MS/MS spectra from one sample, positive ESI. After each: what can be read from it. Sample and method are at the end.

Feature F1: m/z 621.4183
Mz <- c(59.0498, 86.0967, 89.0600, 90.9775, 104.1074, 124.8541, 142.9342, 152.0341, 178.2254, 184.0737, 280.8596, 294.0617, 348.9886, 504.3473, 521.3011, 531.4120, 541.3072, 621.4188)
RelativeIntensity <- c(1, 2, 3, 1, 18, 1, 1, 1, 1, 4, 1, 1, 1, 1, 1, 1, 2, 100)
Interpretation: The ion is C30H62NaO11+. This ion alone may not settle the call. Retention time: 1560 s.

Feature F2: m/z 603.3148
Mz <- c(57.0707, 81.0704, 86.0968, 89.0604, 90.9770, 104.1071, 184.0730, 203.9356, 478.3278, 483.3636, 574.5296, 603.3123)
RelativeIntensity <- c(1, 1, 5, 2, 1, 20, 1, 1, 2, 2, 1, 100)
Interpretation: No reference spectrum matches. No formula scored well. Fragments with one fitting formula: 104.1071 C5H14NO+, 89.0604 C4H9O2+, 86.0968 C5H12N+, 81.0704 C6H9+, 57.0707 C4H9+. Often a marker: 104.1071 (choline); isomers are possible. Retention time: 1561 s.

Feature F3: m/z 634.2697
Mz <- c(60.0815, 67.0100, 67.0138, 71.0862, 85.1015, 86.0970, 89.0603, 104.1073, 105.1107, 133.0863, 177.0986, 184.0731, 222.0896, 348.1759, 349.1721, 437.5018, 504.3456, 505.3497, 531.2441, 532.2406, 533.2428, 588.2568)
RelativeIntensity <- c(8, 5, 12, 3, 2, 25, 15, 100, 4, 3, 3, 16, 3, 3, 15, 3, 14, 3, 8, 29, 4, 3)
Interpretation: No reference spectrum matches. No formula scored well. Fragments with one fitting formula: 104.1073 C5H14NO+, 89.0603 C4H9O2+, 86.0970 C5H12N+, 60.0815 C3H10N+. Often a marker: 104.1073 (choline); isomers are possible. Retention time: 1561 s.

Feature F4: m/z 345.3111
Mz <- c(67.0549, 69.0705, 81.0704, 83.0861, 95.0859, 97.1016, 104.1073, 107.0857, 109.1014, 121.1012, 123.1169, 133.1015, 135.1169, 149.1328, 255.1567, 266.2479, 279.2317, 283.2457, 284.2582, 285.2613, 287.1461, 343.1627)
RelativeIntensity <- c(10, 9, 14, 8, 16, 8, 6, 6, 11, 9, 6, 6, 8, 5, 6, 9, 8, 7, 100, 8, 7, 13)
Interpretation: Ion formula probably C19H41N2O3+. Retention time: 1562 s.
Peak assignments: 67.0549 C5H7+; 69.0705 C5H9+; 81.0704 C6H9+; 83.0861 C6H11+; 95.0859 C7H11+; 97.1016 C7H13+; 104.1073 C5H14NO+; 107.0857 C8H11+; 109.1014 C8H13+; 121.1012 C9H13+; 123.1169 C9H15+; 133.1015 C10H13+; 135.1169 C10H15+; 149.1328 C11H17+; 266.2479 C17H32NO+ (loss of C2H9NO2); 284.2582 C17H34NO2+ (loss of C2H7NO)

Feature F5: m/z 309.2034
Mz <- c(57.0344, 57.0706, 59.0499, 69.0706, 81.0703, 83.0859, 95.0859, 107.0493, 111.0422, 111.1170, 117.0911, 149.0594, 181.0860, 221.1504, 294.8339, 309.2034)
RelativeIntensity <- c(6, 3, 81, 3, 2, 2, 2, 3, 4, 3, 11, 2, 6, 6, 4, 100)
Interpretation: Tentatively 2,2,4-Trimethyl-1,3-pentadienol diisobutyrate, CC(C)C(=O)OCC(C)(C)C(OC(=O)C(C)C)C(C)C (C16H30O4, [M+Na]+). Retention time: 1562 s.
Peak assignments: 57.0344 C3H5O+; 59.0499 C3H7O+; 69.0706 C5H9+; 111.0422 C4H8NaO2+; 117.0911 C6H13O2+; 309.2034 C16H30NaO4+ precursor
Structure candidates for C16H30O4 [M+Na]+, most likely first: 2,2,4-Trimethyl-1,3-pentadienol diisobutyrate, CC(C)C(=O)OCC(C)(C)C(OC(=O)C(C)C)C(C)C: 0.52; not listed: 0.48

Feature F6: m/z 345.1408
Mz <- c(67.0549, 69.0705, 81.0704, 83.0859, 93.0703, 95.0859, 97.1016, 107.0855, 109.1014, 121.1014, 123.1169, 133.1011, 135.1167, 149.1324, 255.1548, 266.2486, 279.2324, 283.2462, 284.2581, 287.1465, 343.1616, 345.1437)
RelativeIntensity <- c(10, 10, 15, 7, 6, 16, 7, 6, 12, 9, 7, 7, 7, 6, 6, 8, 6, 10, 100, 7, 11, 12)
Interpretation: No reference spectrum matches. No formula scored well. Fragments with one fitting formula: 149.1324 C11H17+, 135.1167 C10H15+, 133.1011 C10H13+, 123.1169 C9H15+, 121.1014 C9H13+, 109.1014 C8H13+, 107.0855 C8H11+, 97.1016 C7H13+, 95.0859 C7H11+, 93.0703 C7H9+, 83.0859 C6H11+, 81.0704 C6H9+, 69.0705 C5H9+, 67.0549 C5H7+. Retention time: 1564 s.

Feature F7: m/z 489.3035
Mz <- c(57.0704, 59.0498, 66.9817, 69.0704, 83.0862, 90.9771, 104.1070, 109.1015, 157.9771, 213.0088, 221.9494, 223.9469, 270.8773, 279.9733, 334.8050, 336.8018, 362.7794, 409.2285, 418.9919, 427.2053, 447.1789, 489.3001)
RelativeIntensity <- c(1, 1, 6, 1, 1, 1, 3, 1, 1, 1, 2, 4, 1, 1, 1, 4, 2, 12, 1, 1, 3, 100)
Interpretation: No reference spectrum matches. No formula scored well. Fragments with one fitting formula: 109.1015 C8H13+, 104.1070 C5H14NO+, 83.0862 C6H11+, 69.0704 C5H9+, 59.0498 C3H7O+, 57.0704 C4H9+. Often a marker: 104.1070 (choline); isomers are possible. Retention time: 1565 s.

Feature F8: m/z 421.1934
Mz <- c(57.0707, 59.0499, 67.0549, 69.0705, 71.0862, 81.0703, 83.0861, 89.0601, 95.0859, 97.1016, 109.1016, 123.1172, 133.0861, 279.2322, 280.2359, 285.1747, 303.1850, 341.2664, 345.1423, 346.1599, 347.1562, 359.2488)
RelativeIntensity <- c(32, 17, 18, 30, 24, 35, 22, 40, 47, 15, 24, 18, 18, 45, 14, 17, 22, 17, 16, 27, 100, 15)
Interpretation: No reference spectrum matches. No formula scored well. Fragments with one fitting formula: 133.0861 C6H13O3+, 123.1172 C9H15+, 109.1016 C8H13+, 97.1016 C7H13+, 95.0859 C7H11+, 89.0601 C4H9O2+, 83.0861 C6H11+, 81.0703 C6H9+, 71.0862 C5H11+, 69.0705 C5H9+, 67.0549 C5H7+, 59.0499 C3H7O+, 57.0707 C4H9+. Often a marker: 133.0861 (polyethylene glycol unit), 89.0601 (polyethylene glycol unit); isomers are possible. Retention time: 1565 s.

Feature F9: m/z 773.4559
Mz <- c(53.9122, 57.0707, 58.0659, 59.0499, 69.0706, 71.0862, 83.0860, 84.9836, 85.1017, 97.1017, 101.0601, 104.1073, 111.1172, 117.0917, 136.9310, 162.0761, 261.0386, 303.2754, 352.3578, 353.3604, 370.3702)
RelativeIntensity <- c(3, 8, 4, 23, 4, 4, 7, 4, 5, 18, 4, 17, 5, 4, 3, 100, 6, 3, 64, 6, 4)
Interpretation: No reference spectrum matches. No formula scored well. Fragments with one fitting formula: 104.1073 C5H14NO+, 97.1017 C7H13+, 85.1017 C6H13+, 83.0860 C6H11+, 59.0499 C3H7O+, 57.0707 C4H9+. Often a marker: 104.1073 (choline); isomers are possible. Retention time: 1565 s.

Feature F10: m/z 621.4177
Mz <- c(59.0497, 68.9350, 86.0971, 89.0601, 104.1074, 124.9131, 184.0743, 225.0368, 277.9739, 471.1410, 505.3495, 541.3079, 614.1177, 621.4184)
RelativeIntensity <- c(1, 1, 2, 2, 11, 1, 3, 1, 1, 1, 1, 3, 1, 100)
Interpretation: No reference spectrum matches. No formula scored well. Fragments with one fitting formula: 104.1074 C5H14NO+, 89.0601 C4H9O2+, 86.0971 C5H12N+, 59.0497 C3H7O+. Often a marker: 104.1074 (choline); isomers are possible. Retention time: 1567 s.

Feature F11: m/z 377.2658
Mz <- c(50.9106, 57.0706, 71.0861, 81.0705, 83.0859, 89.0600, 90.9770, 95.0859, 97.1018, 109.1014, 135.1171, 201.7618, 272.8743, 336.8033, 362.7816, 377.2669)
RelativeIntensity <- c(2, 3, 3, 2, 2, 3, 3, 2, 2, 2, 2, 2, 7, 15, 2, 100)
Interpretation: The ion is C21H38NaO4+. This ion alone may not settle the call. Retention time: 1567 s.

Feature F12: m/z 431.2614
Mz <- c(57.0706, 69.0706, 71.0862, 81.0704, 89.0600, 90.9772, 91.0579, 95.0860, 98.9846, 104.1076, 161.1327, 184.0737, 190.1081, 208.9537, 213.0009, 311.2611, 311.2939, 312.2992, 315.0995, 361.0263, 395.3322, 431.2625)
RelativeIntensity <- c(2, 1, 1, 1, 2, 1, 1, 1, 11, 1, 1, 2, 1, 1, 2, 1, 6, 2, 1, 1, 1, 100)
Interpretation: C20H40NaO8+; most likely C20H40O8 as [M+Na]+. No structure assigned. This ion alone may not settle the call. Retention time: 1567 s.
Peak assignments: 57.0706 C4H9+; 69.0706 C5H9+; 71.0862 C5H11+; 81.0704 C6H9+; 89.0600 C4H9O2+; 95.0860 C7H11+; 161.1327 C12H17+; 184.0737 C9H12O4+•; 431.2625 C20H40NaO8+ precursor

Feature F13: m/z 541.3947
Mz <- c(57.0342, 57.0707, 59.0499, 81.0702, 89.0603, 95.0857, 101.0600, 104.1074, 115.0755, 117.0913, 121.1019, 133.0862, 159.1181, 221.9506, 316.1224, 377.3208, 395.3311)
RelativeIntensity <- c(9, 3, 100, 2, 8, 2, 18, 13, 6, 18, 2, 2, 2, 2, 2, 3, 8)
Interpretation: Tentatively PPG (9), CC(O)COC(C)COC(C)COC(C)COC(C)COC(C)COC(C)COC(C)COC(C)CO (C27H56O10, [M+H]+). Class: Organooxygen compounds. Retention time: 1567 s.
Peak assignments: 57.0342 C3H5O+; 59.0499 C3H7O+; 89.0603 C4H9O2+; 101.0600 C5H9O2+; 115.0755 C6H11O2+; 117.0913 C6H13O2+
Structure candidates for C27H56O10 [M+H]+, most likely first: PPG (9), CC(O)COC(C)COC(C)COC(C)COC(C)COC(C)COC(C)COC(C)COC(C)CO: 0.61; not listed: 0.39

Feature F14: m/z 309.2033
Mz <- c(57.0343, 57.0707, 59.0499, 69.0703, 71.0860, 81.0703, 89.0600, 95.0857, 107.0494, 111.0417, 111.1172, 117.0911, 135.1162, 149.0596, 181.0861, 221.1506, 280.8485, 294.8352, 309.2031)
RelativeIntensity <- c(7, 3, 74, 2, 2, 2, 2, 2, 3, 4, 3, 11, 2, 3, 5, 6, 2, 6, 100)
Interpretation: Tentatively 2,2,4-Trimethyl-1,3-pentadienol diisobutyrate, CC(C)C(=O)OCC(C)(C)C(OC(=O)C(C)C)C(C)C (C16H30O4, [M+Na]+). Retention time: 1568 s.
Peak assignments: 57.0343 C3H5O+; 57.0707 C4H9+; 59.0499 C3H7O+; 111.0417 C4H8NaO2+; 111.1172 C8H15+; 117.0911 C6H13O2+; 309.2031 C16H30NaO4+ precursor
Structure candidates for C16H30O4 [M+Na]+, most likely first: 2,2,4-Trimethyl-1,3-pentadienol diisobutyrate, CC(C)C(=O)OCC(C)(C)C(OC(=O)C(C)C)C(C)C: 0.52; not listed: 0.48

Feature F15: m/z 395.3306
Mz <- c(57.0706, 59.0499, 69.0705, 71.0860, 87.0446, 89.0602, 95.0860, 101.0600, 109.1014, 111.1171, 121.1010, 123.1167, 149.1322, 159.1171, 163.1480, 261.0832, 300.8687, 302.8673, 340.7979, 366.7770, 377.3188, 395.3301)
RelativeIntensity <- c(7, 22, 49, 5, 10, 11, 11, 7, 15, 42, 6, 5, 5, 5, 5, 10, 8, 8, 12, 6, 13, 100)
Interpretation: Ion formula probably C28H43O+. Retention time: 1569 s.
Peak assignments: 57.0706 C4H9+; 59.0499 C3H7O+; 69.0705 C5H9+; 71.0860 C5H11+; 95.0860 C7H11+; 109.1014 C8H13+; 111.1171 C8H15+; 121.1010 C9H13+; 123.1167 C9H15+; 149.1322 C11H17+; 159.1171 C12H15+; 163.1480 C12H19+; 395.3301 C28H43O+ precursor
Structure candidates for C28H44O2 [M+H-H2O]+, most likely first: 25-hydroxyvitamin D2, C=C1CCC(O)CC1=CC=C1CCCC2(C)C1CCC2C(C)C=CC(C)C(C)(C)O: 0.18; C=C1CCC(O)CC1=CC=C1CCCC2(C)C(C(C)C=CCC(C)(C)O)CCC12C: 0.08; not listed: 0.74

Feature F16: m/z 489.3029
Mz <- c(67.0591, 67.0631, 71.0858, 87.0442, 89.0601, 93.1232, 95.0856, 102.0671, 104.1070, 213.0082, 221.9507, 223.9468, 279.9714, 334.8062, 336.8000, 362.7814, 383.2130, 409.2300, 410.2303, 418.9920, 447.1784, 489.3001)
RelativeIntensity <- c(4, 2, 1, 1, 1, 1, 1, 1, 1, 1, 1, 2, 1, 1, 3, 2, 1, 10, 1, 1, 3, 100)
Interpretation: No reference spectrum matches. No formula scored well. Fragments with one fitting formula: 104.1070 C5H14NO+, 95.0856 C7H11+, 89.0601 C4H9O2+, 87.0442 C4H7O2+, 71.0858 C5H11+. Retention time: 1571 s.

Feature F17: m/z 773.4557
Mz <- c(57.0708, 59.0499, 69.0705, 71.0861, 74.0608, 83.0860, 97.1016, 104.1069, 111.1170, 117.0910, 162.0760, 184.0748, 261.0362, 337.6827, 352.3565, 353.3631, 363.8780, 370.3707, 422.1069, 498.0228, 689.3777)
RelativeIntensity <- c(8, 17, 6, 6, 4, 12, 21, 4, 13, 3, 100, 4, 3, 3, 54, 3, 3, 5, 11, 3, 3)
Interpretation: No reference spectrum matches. No formula scored well. Fragments with one fitting formula: 111.1170 C8H15+, 97.1016 C7H13+, 83.0860 C6H11+, 71.0861 C5H11+, 69.0705 C5H9+, 59.0499 C3H7O+. Retention time: 1571 s.

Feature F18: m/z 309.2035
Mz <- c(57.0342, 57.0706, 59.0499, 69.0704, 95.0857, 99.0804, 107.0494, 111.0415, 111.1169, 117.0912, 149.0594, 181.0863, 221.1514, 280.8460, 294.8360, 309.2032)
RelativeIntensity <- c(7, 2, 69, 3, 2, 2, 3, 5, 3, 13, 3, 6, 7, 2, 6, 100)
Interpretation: Tentatively 2,2,4-Trimethyl-1,3-pentadienol diisobutyrate, CC(C)C(=O)OCC(C)(C)C(OC(=O)C(C)C)C(C)C (C16H30O4, [M+Na]+). Retention time: 1573 s.
Peak assignments: 57.0342 C3H5O+; 59.0499 C3H7O+; 69.0704 C5H9+; 111.0415 C4H8NaO2+; 117.0912 C6H13O2+; 221.1514 C12H22NaO2+ (loss of C4H8O2); 309.2032 C16H30NaO4+ precursor
Structure candidates for C16H30O4 [M+Na]+, most likely first: 2,2,4-Trimethyl-1,3-pentadienol diisobutyrate, CC(C)C(=O)OCC(C)(C)C(OC(=O)C(C)C)C(C)C: 0.52; not listed: 0.48

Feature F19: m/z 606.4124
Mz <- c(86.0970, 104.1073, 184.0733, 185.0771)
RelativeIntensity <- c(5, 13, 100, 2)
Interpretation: Likely the lipid PC 23:1 (C31H60NO8P, [M+H]+). Retention time: 1574 s.
Peak assignments: 86.0970 C5H12N+; 104.1073 C5H14NO+; 184.0733 C5H15NO4P+

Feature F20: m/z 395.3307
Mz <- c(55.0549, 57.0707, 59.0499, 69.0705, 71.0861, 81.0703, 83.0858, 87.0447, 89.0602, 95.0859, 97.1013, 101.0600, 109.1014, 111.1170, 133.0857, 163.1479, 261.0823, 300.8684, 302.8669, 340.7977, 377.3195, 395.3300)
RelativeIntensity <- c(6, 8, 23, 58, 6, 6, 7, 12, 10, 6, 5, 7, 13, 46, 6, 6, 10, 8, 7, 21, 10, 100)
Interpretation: Ion formula probably C28H43O+. Retention time: 1574 s.
Peak assignments: 55.0549 C4H7+; 57.0707 C4H9+; 59.0499 C3H7O+; 69.0705 C5H9+; 71.0861 C5H11+; 81.0703 C6H9+; 83.0858 C6H11+; 95.0859 C7H11+; 97.1013 C7H13+; 109.1014 C8H13+; 111.1170 C8H15+; 163.1479 C12H19+; 395.3300 C28H43O+ precursor
Structure candidates for C28H44O2 [M+H-H2O]+, most likely first: 25-hydroxyvitamin D2, C=C1CCC(O)CC1=CC=C1CCCC2(C)C1CCC2C(C)C=CC(C)C(C)(C)O: 0.18; C=C1CCC(O)CC1=CC=C1CCCC2(C)C(C(C)C=CCC(C)(C)O)CCC12C: 0.08; not listed: 0.74

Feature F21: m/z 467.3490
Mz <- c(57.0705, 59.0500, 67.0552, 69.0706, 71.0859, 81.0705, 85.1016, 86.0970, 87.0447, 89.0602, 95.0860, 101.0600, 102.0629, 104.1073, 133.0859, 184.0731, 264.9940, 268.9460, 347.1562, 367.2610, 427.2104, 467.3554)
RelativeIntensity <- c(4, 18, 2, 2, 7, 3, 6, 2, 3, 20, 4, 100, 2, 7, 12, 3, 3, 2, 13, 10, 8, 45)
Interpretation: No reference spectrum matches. Formula candidates: C24H52O6P+ 0.56. Top candidate: [M+H]+ of C24H51O6P. Under C24H52O6P+: assigned ions: 367.2610 C18H40O5P+, 101.0600 C5H9O2+, 85.1016 C6H13+, 71.0859 C5H11+, 59.0500 C3H7O+. Retention time: 1575 s.

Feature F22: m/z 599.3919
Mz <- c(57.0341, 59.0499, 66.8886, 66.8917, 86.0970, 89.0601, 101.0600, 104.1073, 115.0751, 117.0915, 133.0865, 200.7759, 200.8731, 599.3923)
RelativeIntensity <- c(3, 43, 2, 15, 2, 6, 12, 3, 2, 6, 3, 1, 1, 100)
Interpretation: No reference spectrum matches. No formula scored well. Fragments with one fitting formula: 133.0865 C6H13O3+, 117.0915 C6H13O2+, 104.1073 C5H14NO+, 101.0600 C5H9O2+, 89.0601 C4H9O2+, 59.0499 C3H7O+, 57.0341 C3H5O+. Retention time: 1575 s.

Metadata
Organism or sample type: Bathymodiolus azoricus
MS platform: Q Exactive
Preparation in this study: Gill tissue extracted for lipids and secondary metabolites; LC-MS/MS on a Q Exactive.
Run details: material: gill tissue
Data set: Bathymodiolus comp
Repository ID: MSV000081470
